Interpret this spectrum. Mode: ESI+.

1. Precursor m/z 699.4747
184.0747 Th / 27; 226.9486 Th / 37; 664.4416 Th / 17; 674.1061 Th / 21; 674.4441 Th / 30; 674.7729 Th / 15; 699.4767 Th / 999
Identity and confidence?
Ion formula probably C37H68N2O8P+. A better scan would help confirm this. Eluted at 537 s.

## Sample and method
Sample origin: Mus musculus
Mass spectrometer: impact
Preparation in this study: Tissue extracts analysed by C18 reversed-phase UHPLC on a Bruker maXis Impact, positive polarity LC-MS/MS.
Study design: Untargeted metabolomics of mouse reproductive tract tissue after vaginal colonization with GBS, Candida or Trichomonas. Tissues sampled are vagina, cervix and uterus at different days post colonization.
Material: vagina
Treatment: Trichomonas colonization
Method: C18 RP-UHPLC positive maXis Impact
Tags: SEED Grants, Mouse, Metabolomics, Vaginal Microbiome
MassIVE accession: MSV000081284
